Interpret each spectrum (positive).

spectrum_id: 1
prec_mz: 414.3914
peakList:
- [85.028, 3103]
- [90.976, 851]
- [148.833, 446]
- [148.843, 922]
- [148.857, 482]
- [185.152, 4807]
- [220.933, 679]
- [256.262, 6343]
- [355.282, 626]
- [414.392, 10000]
Candidate ion formulas, none certain: C25H52NO3+ 0.28. The spectrum may be mixed. Retention 4.5 min. Energy setting: 27.

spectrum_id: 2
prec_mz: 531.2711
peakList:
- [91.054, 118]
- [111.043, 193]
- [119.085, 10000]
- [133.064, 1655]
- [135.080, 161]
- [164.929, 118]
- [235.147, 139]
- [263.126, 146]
Candidate ion formulas, none certain: C26H44O9P+ 0.33; C33H39O6+ 0.14. Retention 5.7 min. Energy setting: 27.

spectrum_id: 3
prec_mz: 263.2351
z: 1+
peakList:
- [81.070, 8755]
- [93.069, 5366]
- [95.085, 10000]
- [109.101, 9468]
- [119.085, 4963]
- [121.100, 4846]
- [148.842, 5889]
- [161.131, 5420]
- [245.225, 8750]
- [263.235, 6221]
Ion formula C18H31O+; adduct and structure open. Likely class: Fatty Acyls. A better scan would help confirm this. Retention 7.8 min. Energy setting: 27.
Peak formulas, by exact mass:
  81.070 = C6H9+
  93.069 = C7H9+
  95.085 = C7H11+
  109.101 = C8H13+
  119.085 = C9H11+
  121.100 = C9H13+
  161.131 = C12H17+
  245.225 = C18H29+ (H2O lost)
  263.235 = C18H31O+ (precursor)

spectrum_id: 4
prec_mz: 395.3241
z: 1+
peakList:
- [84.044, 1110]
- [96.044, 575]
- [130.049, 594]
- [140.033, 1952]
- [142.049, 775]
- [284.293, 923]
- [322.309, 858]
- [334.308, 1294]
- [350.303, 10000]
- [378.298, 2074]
Best ion formula, uncertain: C23H43N2O3+. Retention 6.0 min. Energy setting: 27.
Peak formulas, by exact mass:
  84.044 = C4H6NO+
  96.044 = C5H6NO+
  130.049 = C5H8NO3+
  140.033 = C6H6NO3+
  142.049 = C6H8NO3+
  284.293 = C18H38NO+
  322.309 = C21H40NO+ (C2H3NO2 lost)
  334.308 = C22H40NO+ (CH3NO2 lost)
  350.303 = C22H40NO2+ (CH3NO lost)
  378.298 = C23H40NO3+ (NH3 lost)

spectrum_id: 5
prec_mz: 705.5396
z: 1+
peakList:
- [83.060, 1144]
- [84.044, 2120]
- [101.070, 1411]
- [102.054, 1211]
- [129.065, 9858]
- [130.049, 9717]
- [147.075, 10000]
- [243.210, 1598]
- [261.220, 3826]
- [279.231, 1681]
Best ion formula, uncertain: C41H73N2O7+. Another ion of the same compound would help confirm this. Retention 7.5 min. Energy setting: 27.
Peak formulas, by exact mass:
  83.060 = C4H7N2+
  84.044 = C4H6NO+
  101.070 = C4H9N2O+
  102.054 = C4H8NO2+
  129.065 = C5H9N2O2+
  130.049 = C5H8NO3+
  147.075 = C5H11N2O3+
  243.210 = C18H27+
  261.220 = C18H29O+
  279.231 = C18H31O2+

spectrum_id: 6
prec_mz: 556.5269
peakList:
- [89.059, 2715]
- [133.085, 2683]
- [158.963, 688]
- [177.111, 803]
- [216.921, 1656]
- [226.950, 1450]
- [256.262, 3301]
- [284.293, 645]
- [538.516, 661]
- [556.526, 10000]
Small ions: 89.059 C4H9O2+. The spectrum may be mixed. Retention 6.7 min. Energy setting: 27.

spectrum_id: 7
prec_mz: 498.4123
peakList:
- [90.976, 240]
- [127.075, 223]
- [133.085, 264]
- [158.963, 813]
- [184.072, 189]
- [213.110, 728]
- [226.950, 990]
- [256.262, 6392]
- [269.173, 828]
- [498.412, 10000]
Candidate ion formulas, none certain: C29H56NO5+ 0.29. Retention 4.5 min. Energy setting: 27.

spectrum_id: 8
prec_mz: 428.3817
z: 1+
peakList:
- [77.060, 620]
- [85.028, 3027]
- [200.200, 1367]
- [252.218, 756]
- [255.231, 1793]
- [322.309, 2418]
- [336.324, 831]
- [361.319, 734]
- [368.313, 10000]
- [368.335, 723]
Small ions: 77.060 C3H9O2+. Candidate ion formulas, none certain: C24H50N3O3+ 0.27. Retention 6.8 min. Energy setting: 27.

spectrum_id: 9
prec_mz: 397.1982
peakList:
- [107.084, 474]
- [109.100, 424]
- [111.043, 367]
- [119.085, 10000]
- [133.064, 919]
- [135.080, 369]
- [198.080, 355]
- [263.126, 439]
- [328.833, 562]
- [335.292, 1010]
Ion formula C24H29O5+; adduct and structure open. A better scan would help confirm this. Retention 4.2 min. Energy setting: 27.
Peak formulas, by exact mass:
  107.084 = C8H11+
  109.100 = C8H13+
  119.085 = C9H11+
  133.064 = C9H9O+
  263.126 = C15H19O4+
Ranked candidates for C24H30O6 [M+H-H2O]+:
  Dimethyldibenzylidene sorbitol, Cc1ccc(C2OC3COC(c4ccc(C)c(C)c4)OC3C(C(O)CO)O2)cc1C, p=0.17
  Cc1ccc(C)c(C2OC3COC(c4cc(C)ccc4C)OC3C(C(O)CO)O2)c1, p=0.06
  not listed, p=0.77

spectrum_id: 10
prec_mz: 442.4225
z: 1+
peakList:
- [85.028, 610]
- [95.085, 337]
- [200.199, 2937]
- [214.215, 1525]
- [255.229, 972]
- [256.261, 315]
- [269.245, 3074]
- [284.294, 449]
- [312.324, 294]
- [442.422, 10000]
Best ion formula, uncertain: C27H56NO3+. Retention 6.4 min. Energy setting: 27.
Peak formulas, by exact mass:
  85.028 = C4H5O2+
  95.085 = C7H11+
  200.199 = C12H26NO+
  214.215 = C13H28NO+
  255.229 = C16H31O2+
  256.261 = C16H34NO+
  269.245 = C17H33O2+
  284.294 = C18H38NO+
  312.324 = C20H42NO+
  442.422 = C27H56NO3+ (precursor)

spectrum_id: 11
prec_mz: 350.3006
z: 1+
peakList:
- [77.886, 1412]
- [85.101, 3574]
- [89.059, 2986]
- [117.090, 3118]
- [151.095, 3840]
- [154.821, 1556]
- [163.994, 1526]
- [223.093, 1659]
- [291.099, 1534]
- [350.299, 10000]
Tentatively NAE 18:0, CCCCCCCCCCCCCCCCCC(=O)NCCO or a related isomer (C20H41NO2, [M+Na]+). Another ion of the same compound would help confirm this. Retention 6.7 min. Energy setting: 27.
Peak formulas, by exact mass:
  85.101 = C6H13+
  117.090 = C6H13O2+
  350.299 = C20H41NNaO2+ (precursor)

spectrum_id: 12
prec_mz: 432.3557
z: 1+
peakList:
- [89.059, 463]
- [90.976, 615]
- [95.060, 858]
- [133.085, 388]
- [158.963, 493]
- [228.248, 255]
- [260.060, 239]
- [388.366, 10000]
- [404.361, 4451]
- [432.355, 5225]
Mass differences fit CO to 404.361, CO2 to 388.366. Candidate ion formulas, none certain: C26H46N3O2+ 0.32. Retention 6.8 min. Energy setting: 27.

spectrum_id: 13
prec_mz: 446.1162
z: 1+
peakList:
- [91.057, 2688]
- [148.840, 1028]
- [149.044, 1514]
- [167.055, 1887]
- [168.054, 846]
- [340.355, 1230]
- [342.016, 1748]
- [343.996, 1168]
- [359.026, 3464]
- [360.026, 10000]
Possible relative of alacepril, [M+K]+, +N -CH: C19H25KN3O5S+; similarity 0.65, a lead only. Retention 4.3 min. Energy setting: 27.

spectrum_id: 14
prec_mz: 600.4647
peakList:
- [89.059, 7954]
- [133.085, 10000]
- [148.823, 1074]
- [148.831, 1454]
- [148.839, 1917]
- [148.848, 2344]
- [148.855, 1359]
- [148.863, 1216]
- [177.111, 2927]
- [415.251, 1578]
Small ions: 89.059 C4H9O2+. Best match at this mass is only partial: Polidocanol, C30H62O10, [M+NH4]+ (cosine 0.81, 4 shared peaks). Retention 4.6 min. Energy setting: 27.

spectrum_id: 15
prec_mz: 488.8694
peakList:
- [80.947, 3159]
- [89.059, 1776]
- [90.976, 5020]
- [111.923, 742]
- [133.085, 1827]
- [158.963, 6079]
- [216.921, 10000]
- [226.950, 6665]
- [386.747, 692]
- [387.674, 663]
Likely inorganic or metal-containing ion. The spectrum may be mixed. Retention 6.7 min. Energy setting: 27.

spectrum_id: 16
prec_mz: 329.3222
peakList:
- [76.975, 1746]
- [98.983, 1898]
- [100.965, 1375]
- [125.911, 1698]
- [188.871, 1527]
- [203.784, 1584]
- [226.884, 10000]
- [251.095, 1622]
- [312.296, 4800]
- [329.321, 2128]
Ion formula C20H42NO2+; adduct and structure open. The selected precursor is its M+1 isotope peak. Retention 6.7 min. Energy setting: 27.

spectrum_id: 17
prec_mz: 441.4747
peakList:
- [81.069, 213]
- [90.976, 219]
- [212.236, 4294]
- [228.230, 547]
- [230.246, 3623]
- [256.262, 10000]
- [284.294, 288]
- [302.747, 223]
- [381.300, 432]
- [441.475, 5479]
C28H61N2O+; most likely C28H60N2O as [M+H]+. No structure assigned. Retention 7.3 min. Energy setting: 27.
Peak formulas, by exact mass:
  212.236 = C14H30N+
  228.230 = C14H30NO+
  230.246 = C14H32NO+
  256.262 = C16H34NO+
  441.475 = C28H61N2O+ (precursor)
Ranked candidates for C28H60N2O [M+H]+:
  CCCCCCCCCCCCNCCN(CCO)CCCCCCCCCCCC (in silico), p=0.12
  not listed, p=0.88

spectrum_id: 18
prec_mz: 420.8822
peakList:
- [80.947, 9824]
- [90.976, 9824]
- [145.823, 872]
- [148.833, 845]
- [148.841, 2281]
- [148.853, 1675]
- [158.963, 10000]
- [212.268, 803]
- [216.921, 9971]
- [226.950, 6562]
Likely inorganic or metal-containing ion. The spectrum may be mixed. Retention 6.6 min. Energy setting: 27.

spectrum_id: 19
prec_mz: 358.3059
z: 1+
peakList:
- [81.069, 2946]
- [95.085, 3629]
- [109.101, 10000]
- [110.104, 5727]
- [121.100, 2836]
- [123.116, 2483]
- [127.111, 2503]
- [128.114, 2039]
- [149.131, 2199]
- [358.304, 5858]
Best ion formula, uncertain: C22H41NNaO+. Another ion of the same compound would help confirm this. The spectrum may be mixed. Retention 7.5 min. Energy setting: 27.
Peak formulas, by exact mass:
  81.069 = C6H9+
  95.085 = C7H11+
  109.101 = C8H13+
  121.100 = C9H13+
  123.116 = C9H15+
  127.111 = C8H15O+
  149.131 = C11H17+
  358.304 = C22H41NNaO+ (precursor)

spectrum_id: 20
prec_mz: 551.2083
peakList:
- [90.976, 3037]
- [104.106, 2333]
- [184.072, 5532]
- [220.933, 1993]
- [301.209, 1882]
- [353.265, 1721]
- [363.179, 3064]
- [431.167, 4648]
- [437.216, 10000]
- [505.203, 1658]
Mass differences fit CH2O2 to 505.203. Small ions: 104.106 C5H14NO+. Retention 5.6 min. Energy setting: 27.

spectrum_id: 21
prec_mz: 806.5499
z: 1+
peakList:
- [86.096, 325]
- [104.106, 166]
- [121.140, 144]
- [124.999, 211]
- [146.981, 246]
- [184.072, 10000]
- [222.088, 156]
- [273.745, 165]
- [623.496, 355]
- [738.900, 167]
C42H81NO11P+; most likely C42H80NO11P as [M+H]+. No structure assigned. Likely class: Glycerophospholipids. Retention 7.4 min. Energy setting: 27.
Peak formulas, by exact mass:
  184.072 = C5H15NO4P+

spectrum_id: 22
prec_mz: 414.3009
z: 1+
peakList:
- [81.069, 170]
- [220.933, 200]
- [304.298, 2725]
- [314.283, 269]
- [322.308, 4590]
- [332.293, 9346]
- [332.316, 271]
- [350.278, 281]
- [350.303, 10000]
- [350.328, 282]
Ion formula C26H40NO3+; adduct and structure open. Possibly formed in the source. Retention 6.1 min. Energy setting: 27.

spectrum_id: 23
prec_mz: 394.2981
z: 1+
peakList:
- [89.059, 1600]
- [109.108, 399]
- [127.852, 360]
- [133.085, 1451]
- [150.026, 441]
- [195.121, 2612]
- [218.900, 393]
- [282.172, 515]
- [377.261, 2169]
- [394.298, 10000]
Best ion formula, uncertain: C22H42NaO4+. The selected precursor is its M+1 isotope peak. Retention 7.9 min. Energy setting: 27.

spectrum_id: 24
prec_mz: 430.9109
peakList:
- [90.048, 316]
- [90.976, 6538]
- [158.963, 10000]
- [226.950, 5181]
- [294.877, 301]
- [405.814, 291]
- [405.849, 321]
Likely inorganic or metal-containing ion. Retention 4.6 min. Energy setting: 27.

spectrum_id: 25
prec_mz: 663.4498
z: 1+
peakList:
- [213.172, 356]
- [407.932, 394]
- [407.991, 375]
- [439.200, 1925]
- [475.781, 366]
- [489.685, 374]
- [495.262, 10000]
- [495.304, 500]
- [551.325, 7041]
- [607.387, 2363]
Likely Tris(2,4-di-tert-butylphenyl)phosphate, CC(C)(C)c1ccc(OP(=O)(Oc2ccc(C(C)(C)C)cc2C(C)(C)C)Oc2ccc(C(C)(C)C)cc2C(C)(C)C)c(C(C)(C)C)c1 or a close isomer (C42H63O4P, [M+H]+). Retention 4.5 min. Energy setting: 27.
Peak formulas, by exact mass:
  439.200 = C26H32O4P+
  495.262 = C30H40O4P+
  495.304 = C31H44O3P+
  551.325 = C34H48O4P+
  607.387 = C38H56O4P+ (C4H8 lost)
Ranked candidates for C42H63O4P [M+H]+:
  Tris(2,4-di-tert-butylphenyl)phosphate, CC(C)(C)c1ccc(OP(=O)(Oc2ccc(C(C)(C)C)cc2C(C)(C)C)Oc2ccc(C(C)(C)C)cc2C(C)(C)C)c(C(C)(C)C)c1, p=0.40
  tris(3,5-ditert-butylphenyl) phosphate, CC(C)(C)c1cc(OP(=O)(Oc2cc(C(C)(C)C)cc(C(C)(C)C)c2)Oc2cc(C(C)(C)C)cc(C(C)(C)C)c2)cc(C(C)(C)C)c1, p=0.04
  not listed, p=0.56

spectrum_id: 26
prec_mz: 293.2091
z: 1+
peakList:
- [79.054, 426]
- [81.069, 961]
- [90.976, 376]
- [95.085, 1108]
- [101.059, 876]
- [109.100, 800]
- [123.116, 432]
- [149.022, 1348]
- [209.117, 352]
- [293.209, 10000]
Ion formula C18H29O3+; adduct and structure open. A better scan would help confirm this. Retention 6.8 min. Energy setting: 27.
Peak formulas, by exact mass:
  79.054 = C6H7+
  81.069 = C6H9+
  95.085 = C7H11+
  101.059 = C5H9O2+
  109.100 = C8H13+
  123.116 = C9H15+
  209.117 = C12H17O3+ (C6H12 lost)
  293.209 = C18H29O3+ (precursor)

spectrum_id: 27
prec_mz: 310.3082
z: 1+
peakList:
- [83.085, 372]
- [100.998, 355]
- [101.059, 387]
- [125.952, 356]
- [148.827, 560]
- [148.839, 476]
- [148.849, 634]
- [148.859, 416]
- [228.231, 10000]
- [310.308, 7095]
Tentatively N-cyclohexyltetradecanamide, CCCCCCCCCCCCCC(=O)NC1CCCCC1 or a related isomer (C20H39NO, [M+H]+). Retention 6.5 min. Energy setting: 27.
Peak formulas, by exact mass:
  228.231 = C14H30NO+ (C6H10 lost)
  310.308 = C20H40NO+ (precursor)
Ranked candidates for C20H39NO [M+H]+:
  N-cyclohexyltetradecanamide, CCCCCCCCCCCCCC(=O)NC1CCCCC1, p=0.63
  not listed, p=0.37

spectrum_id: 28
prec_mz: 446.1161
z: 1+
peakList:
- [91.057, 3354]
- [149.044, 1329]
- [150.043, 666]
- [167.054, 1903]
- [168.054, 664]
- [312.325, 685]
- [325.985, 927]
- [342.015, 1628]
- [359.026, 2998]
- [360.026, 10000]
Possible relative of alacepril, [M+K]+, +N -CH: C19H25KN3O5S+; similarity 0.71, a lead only. Retention 5.5 min. Energy setting: 27.

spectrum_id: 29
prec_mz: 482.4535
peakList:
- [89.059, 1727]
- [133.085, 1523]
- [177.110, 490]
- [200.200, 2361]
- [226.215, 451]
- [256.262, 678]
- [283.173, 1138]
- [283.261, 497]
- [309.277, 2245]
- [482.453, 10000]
Best ion formula, uncertain: C30H60NO3+. Retention 7.7 min. Energy setting: 27.
Peak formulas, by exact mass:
  200.200 = C12H26NO+
  226.215 = C14H28NO+
  256.262 = C16H34NO+
  283.261 = C18H35O2+
  309.277 = C20H37O2+
  482.453 = C30H60NO3+ (precursor)

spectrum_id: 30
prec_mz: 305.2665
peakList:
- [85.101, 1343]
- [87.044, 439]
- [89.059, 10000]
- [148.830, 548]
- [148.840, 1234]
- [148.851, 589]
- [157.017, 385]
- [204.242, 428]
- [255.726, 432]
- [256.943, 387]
Small ions: 89.059 C4H9O2+, 85.101 C6H13+. Candidate ion formulas, none certain: C17H37O4+ 0.17. Retention 4.2 min. Energy setting: 27.

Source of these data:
Species: Helicoverpa armigera
Instrument: Thermo Fusion Tribrid Orbitrap
Study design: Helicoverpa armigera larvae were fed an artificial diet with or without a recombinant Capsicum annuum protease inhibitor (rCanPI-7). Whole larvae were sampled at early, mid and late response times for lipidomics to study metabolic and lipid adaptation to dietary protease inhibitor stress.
Sample metadata: method: positive mode; medium: artificial diet; time: mid response (12-24 h); treatment: artificial diet (control); material: whole larvae
Dataset: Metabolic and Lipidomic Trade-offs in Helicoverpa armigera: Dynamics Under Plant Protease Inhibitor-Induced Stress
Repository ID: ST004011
